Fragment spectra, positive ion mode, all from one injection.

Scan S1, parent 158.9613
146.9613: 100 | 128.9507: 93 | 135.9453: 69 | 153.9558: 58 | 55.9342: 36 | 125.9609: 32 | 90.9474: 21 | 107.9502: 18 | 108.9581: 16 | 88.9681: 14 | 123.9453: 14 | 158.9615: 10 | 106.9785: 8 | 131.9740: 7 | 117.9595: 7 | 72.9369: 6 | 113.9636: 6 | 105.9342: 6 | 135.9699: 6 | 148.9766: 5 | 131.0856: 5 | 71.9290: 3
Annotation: Likely inorganic or metal-containing ion. (p = 0.80). RT 16.4 min.

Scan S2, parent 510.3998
57.0333: 100 <C3H5O+> | 157.1221: 88 <C9H17O2+> | 115.0753: 78 <C6H11O2+> | 99.0804: 50 <C6H11O+> | 59.0489: 43 <C3H7O+> | 117.0910: 27 <C6H13O2+> | 81.0696: 20 <C6H9+> | 97.0646: 11 <C6H9O+> | 134.8454: 8 | 194.0930: 7 | 201.9674: 7 | 324.0649: 7 | 191.8270: 7 | 149.1894: 6 | 90.0133: 6 | 189.1325: 6 | 176.0884: 6 | 66.0302: 5 | 63.0402: 5
Annotation: C26H56NO8+; most likely C26H52O8 as [M+NH4]+. No structure assigned. Likely class: Organooxygen compounds. (p = 0.74). RT 16.7 min.
Candidates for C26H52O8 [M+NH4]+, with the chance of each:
- 8% C=CCOCC(C)OCC(C)OCC(C)OCC(C)OCC(C)OCC(C)OCC(C)OCC (in silico)
- 4% C=CCOC(C)COC(C)COC(C)COC(C)COC(C)COC(C)COC(C)COCC (in silico)
- 88% other

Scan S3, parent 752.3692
69.0333: 100 <C4H5O+> | 155.0702: 37 <C8H11O3+> | 87.0441: 13 <C4H7O2+> | 173.0805: 12 <C8H13O4+> | 260.1245: 7 | 402.8820: 7 | 56.0106: 6 | 709.2461: 6 | 557.1978: 6 | 215.8590: 6 | 598.9719: 6 | 75.9624: 6 | 97.0863: 6
Annotation: C34H58NO17+; most likely C34H54O17 as [M+NH4]+. No structure assigned. Likely class: Carboxylic acids and derivatives. (p = 0.88). RT 15.9 min.
Candidates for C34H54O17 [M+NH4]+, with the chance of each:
- 21% CCOC(=O)CC(C)OC(=O)CC(C)OC(=O)CC(C)OC(=O)CC(C)OC(=O)CC(C)OC(=O)CC(C)OC(=O)CC(C)OC(=O)CC(C)O (in silico)
- 79% other

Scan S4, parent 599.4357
59.0489: 100 <C3H7O+> | 117.0908: 32 <C6H13O2+> | 115.0753: 18 <C6H11O2+> | 142.9779: 7 | 175.1328: 7 <C9H19O3+> | 196.1679: 7 | 258.7626: 6 | 121.9284: 6 | 532.7295: 6 | 289.1140: 5 | 58.9073: 5 | 284.0896: 5 | 113.0830: 5 | 53.0256: 5
Annotation: Tentatively PPG (10), CC(O)COC(C)COC(C)COC(C)COC(C)COC(C)COC(C)COC(C)COC(C)COC(C)CO (C30H62O11, [M+H]+). Likely class: Organooxygen compounds. (p = 0.70). RT 15.5 min.
Candidates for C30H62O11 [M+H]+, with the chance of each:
- 70% PPG (10), CC(O)COC(C)COC(C)COC(C)COC(C)COC(C)COC(C)COC(C)COC(C)COC(C)CO
- 5% CC(O)COC(C)COC(C)COC(C)COC(C)COCC(C)OCC(C)OCC(C)OCC(C)OCC(C)O
- 25% other

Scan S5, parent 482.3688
57.0333: 100 <C3H5O+> | 157.1222: 84 <C9H17O2+> | 115.0752: 66 <C6H11O2+> | 99.0802: 39 <C6H11O+> | 59.0489: 32 <C3H7O+> | 81.0696: 18 <C6H9+> | 117.0907: 14 <C6H13O2+> | 97.0646: 13 <C6H9O+> | 75.0437: 5 <C3H7O2+> | 101.0956: 5 <C6H13O+> | 69.0696: 3 | 158.1250: 3 | 175.1315: 3
Annotation: C24H52NO8+; most likely C24H48O8 as [M+NH4]+. No structure assigned. Likely class: Organooxygen compounds. (p = 0.89). RT 16.7 min.
Candidates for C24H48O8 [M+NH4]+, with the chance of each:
- 22% C=CCOCC(C)OCC(C)OCC(C)OCC(C)OCC(C)OCC(C)OCC(C)O (in silico)
- 78% other

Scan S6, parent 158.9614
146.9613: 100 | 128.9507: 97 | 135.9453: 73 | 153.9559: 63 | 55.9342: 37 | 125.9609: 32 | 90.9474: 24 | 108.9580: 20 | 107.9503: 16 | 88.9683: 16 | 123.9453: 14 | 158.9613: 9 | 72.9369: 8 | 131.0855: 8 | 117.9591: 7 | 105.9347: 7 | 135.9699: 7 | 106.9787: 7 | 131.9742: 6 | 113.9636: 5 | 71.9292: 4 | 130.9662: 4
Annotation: Likely inorganic or metal-containing ion. (p = 0.80). RT 15.9 min.

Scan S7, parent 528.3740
145.0860: 100 <C7H13O3+> | 73.0646: 84 <C4H9O+> | 87.0440: 13 <C4H7O2+> | 59.0488: 5 <C3H7O+> | 443.2089: 3 | 371.3280: 3 | 417.1705: 2 | 524.3358: 2 | 410.1547: 2 | 272.0082: 2 | 165.8049: 2 | 337.8046: 2 | 119.0995: 2 | 54.9783: 2 | 154.8837: 2 | 306.0837: 2 | 213.8475: 2
Annotation: C25H54NO10+; most likely C25H50O10 as [M+NH4]+. No structure assigned. (p = 0.83). RT 15.6 min.

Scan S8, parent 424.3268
57.0333: 100 <C3H5O+> | 157.1221: 83 <C9H17O2+> | 115.0751: 61 <C6H11O2+> | 99.0802: 40 <C6H11O+> | 59.0489: 38 <C3H7O+> | 81.0696: 19 <C6H9+> | 117.0908: 16 <C6H13O2+> | 97.0645: 13 <C6H9O+> | 101.0960: 7 <C6H13O+> | 158.1251: 6 | 75.0434: 5 <C3H7O2+> | 387.2427: 4 | 175.1312: 3 | 116.0782: 3 | 69.0693: 2 | 264.8873: 2 | 100.0832: 2
Annotation: Tentatively C=CCOCC(C)OCC(C)OCC(C)OCC(C)OCC(C)OCC(C)O (C21H42O7, [M+NH4]+). Likely class: Organooxygen compounds. (p = 0.62). RT 15.3 min.
Candidates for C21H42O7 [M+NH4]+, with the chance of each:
- 62% C=CCOCC(C)OCC(C)OCC(C)OCC(C)OCC(C)OCC(C)O
- 3% C=CCOC(C)COC(C)COC(C)COC(C)COC(C)COC(C)CO (in silico)
- 35% other

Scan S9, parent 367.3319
349.3214: 100 <C22H41N2O+ (loss of H2O)> | 367.3320: 81 <C22H43N2O2+ precursor> | 183.1856: 54 <C11H23N2+ (loss of C11H20O2)> | 166.1589: 4 <C11H20N+> | 149.1321: 3 | 311.1052: 2 | 184.1692: 2
Annotation: Likely 1,13-diazacyclotetracosane-2,14-dione, O=C1CCCCCCCCCCNC(=O)CCCCCCCCCCN1 (C22H42N2O2, [M+H]+). Likely class: Lactams. (p = 0.77). RT 16.0 min.
Candidates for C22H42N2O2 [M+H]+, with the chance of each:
- 77% 1,13-diazacyclotetracosane-2,14-dione, O=C1CCCCCCCCCCNC(=O)CCCCCCCCCCN1
- 23% other

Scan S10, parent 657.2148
541.1290: 100 <C25H26NaO12+ (loss of C6H12O2)> | 657.2145: 47 <C31H38NaO14+ precursor> | 403.1361: 15 <C19H24NaO8+> | 305.0628: 12 <C13H14NaO7+> | 375.1408: 5 <C18H24NaO7+> | 541.0593: 4 | 463.3998: 4 | 199.9068: 4 | 242.8530: 4 | 189.7910: 4 | 277.7314: 4 | 125.0434: 4 | 332.3871: 4 | 130.1516: 4 | 244.8889: 4 | 96.1234: 3
Annotation: Ion formula probably C31H38NaO14+. (p = 0.53). RT 16.3 min.

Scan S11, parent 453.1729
281.0992: 100 <C12H18NaO6+ (loss of C8H12O4)> | 367.1359: 50 <C16H24NaO8+ (loss of C4H6O2)> | 453.1725: 41 <C20H30NaO10+ precursor> | 195.0626: 35 <C8H12NaO4+> | 202.9117: 7 | 210.1852: 3
Annotation: Tentatively CC1CC(=O)OC(C)CC(=O)OC(C)CC(=O)OC(C)CC(=O)OC(C)CC(=O)O1 (C20H30O10, [M+Na]+). Likely class: Carboxylic acids and derivatives. (p = 0.50). RT 16.2 min.
Candidates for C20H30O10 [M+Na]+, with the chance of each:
- 50% CC1CC(=O)OC(C)CC(=O)OC(C)CC(=O)OC(C)CC(=O)OC(C)CC(=O)O1
- 4% CCC1OC(=O)C(CC)OC(=O)C(CC)OC(=O)C(CC)OC(=O)C(CC)OC1=O
- 46% other

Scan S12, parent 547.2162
149.0232: 100 <C8H5O3+> | 207.0649: 46 <C11H11O4+> | 323.1480: 13 <C17H23O6+> | 355.0816: 13 | 189.0542: 11 <C11H9O3+> | 247.0963: 3
Annotation: Ion formula probably C28H35O11+. (p = 0.58). RT 16.1 min.

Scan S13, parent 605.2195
391.1355: 100 <C18H24NaO8+> | 489.1348: 77 <C22H26NaO11+ (loss of C6H12O2)> | 605.2195: 36 <C28H38NaO13+ precursor> | 351.1411: 29 <C16H24NaO7+> | 217.0854: 21 <C13H13O3+> | 373.1254: 19 <C18H22NaO7+> | 283.0802: 16 <C13H15O7+> | 149.0224: 15 <C8H5O3+> | 255.0821: 14 | 403.1329: 12 | 163.0376: 11 <C9H7O3+> | 207.0621: 10 <C9H12NaO4+> | 305.0606: 9 | 421.1423: 8 | 351.1792: 8 <C19H27O6+> | 254.7253: 5 | 191.9257: 5 | 603.1107: 5 | 243.9771: 5 | 79.0157: 5 <C3H4NaO+> | 118.8513: 4 | 240.8866: 4
Annotation: C28H38NaO13+; most likely C28H38O13 as [M+Na]+. No structure assigned. (p = 0.88). RT 16.6 min.

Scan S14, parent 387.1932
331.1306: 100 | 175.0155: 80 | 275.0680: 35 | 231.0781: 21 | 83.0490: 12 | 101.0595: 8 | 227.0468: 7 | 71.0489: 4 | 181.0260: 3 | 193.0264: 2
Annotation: Neutral losses: C4H8 to 331.1306. Low-mass fragments fit 101.0595 C5H9O2+, 83.0490 C5H7O+. Formula candidates: C19H32O6P+ 0.43. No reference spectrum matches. RT 16.1 min.

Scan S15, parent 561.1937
561.1937: 100 <C26H34NaO12+ precursor> | 321.1693: 60 <C18H25O5+> | 253.1067: 31 <C13H17O5+> | 241.0319: 26 <C8H10NaO7+> | 149.0233: 19 <C8H5O3+> | 217.0860: 16 <C13H13O3+> | 503.1895: 15 <C26H31O10+ (loss of H3NaO2)> | 475.1227: 15 | 167.0344: 12 <C8H7O4+> | 69.0697: 5 <C5H9+> | 456.2802: 3 | 325.7918: 3 | 79.0580: 3 | 73.9459: 3 | 439.9805: 3 | 124.9587: 3 | 416.2150: 3 | 144.1234: 3 | 397.6542: 3 | 262.2386: 3 | 556.4915: 3 | 235.0951: 3 <C13H15O4+>
Annotation: C26H34NaO12+; most likely C26H34O12 as [M+Na]+. No structure assigned. (p = 0.78). RT 15.4 min.

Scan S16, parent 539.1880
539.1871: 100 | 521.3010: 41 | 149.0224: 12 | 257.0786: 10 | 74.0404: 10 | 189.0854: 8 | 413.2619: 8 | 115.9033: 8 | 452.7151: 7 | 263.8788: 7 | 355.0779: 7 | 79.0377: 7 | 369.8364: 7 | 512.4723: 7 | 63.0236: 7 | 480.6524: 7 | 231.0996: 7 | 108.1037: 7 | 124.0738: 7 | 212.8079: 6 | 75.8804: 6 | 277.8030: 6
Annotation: Ion formula probably C27H32NaO10+. A better scan would help confirm this. RT 16.4 min.

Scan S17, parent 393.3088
335.3032: 100 <C19H40N2NaO+ (loss of C2H2O2)> | 290.2452: 39 <C17H33NNaO+ (loss of C4H9NO2)> | 126.0523: 37 <C4H9NNaO2+> | 268.2635: 34 <C17H34NO+ (loss of C4H8NNaO2)> | 393.3085: 11 <C21H42N2NaO3+ precursor> | 293.0761: 6 | 146.9811: 4 | 192.9872: 3 | 180.1588: 2
Annotation: Likely Myristamidopropyl betaine, CCCCCCCCCCCCCC(=O)NCCC[N+](C)(C)CC(=O)[O-] or a close isomer (C21H42N2O3, [M+Na]+). Likely class: Carboxylic acids and derivatives. (p = 0.74). RT 16.1 min.
Candidates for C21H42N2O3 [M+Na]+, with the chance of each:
- 74% Myristamidopropyl betaine, CCCCCCCCCCCCCC(=O)NCCC[N+](C)(C)CC(=O)[O-]
- 26% other

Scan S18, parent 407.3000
57.0332: 100 <C3H5O+> | 115.0751: 56 <C6H11O2+> | 59.0489: 48 <C3H7O+> | 157.1222: 35 <C9H17O2+> | 99.0802: 29 <C6H11O+> | 81.0697: 20 <C6H9+> | 97.0644: 15 <C6H9O+> | 117.0905: 10 <C6H13O2+> | 75.0438: 7 <C3H7O2+> | 371.2397: 5 | 69.0698: 3 | 101.0960: 2 | 79.0540: 2 | 58.0369: 2
Annotation: Tentatively C=CCOCC(C)OCC(C)OCC(C)OCC(C)OCC(C)OCC(C)O (C21H42O7, [M+H]+). Likely class: Organooxygen compounds. (p = 0.55). RT 15.2 min.
Candidates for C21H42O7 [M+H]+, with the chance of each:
- 55% C=CCOCC(C)OCC(C)OCC(C)OCC(C)OCC(C)OCC(C)O
- 45% other

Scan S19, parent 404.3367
135.1166: 100 <C10H15+> | 121.1009: 23 <C9H13+> | 107.0855: 19 <C8H11+> | 95.0846: 17 <C7H11+> | 177.0059: 15 | 109.1004: 15 <C8H13+> | 191.1781: 13 <C14H23+> | 149.1320: 13 <C11H17+> | 83.0847: 11 <C6H11+> | 151.0954: 11 <C6H15O4+> | 153.1262: 9 <C10H17O+> | 209.1889: 8 <C14H25O+ (loss of C8H21NO4)> | 224.9714: 8 | 180.8581: 6 | 242.9838: 6 | 286.9716: 5 | 89.0589: 5 | 304.8461: 5 | 104.9968: 5 | 167.1977: 5 | 191.2274: 5 | 78.8819: 5
Annotation: Ion formula probably C22H46NO5+. (p = 0.73). RT 16.5 min.

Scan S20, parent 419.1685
149.0232: 100 <C8H5O3+> | 217.0856: 40 <C13H13O3+> | 419.1672: 36 <C22H27O8+ precursor> | 69.0696: 28 <C5H9+> | 235.0962: 13 <C13H15O4+ (loss of C9H12O4)> | 99.0074: 6 <C4H3O3+> | 167.0335: 6 <C8H7O4+> | 185.0811: 4 | 167.0685: 3 | 333.0938: 2 | 351.1088: 2
Annotation: Ion formula probably C22H27O8+. (p = 0.66). RT 15.8 min.

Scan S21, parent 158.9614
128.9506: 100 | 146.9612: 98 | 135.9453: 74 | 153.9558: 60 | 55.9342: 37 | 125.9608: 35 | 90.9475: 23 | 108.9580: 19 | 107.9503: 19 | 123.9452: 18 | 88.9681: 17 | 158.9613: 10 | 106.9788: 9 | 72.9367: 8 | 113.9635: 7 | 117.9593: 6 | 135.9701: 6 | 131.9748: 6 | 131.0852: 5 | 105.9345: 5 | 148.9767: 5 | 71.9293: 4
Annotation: Likely inorganic or metal-containing ion. (p = 0.80). RT 15.6 min.

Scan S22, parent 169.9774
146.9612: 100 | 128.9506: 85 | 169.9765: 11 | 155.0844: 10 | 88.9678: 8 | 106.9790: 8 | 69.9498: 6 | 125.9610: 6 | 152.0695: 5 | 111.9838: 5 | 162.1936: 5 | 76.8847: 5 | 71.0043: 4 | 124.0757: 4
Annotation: Likely inorganic or metal-containing ion. (p = 0.80). RT 16.0 min.

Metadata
Source given for the study: environmental samples
Instrument: Q Exactive
Preparation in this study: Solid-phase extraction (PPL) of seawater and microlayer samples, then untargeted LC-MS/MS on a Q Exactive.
Extract: solid-phase extraction (PPL)
Setting: seaspray mesocosm
Material: sea surface microlayer
Title: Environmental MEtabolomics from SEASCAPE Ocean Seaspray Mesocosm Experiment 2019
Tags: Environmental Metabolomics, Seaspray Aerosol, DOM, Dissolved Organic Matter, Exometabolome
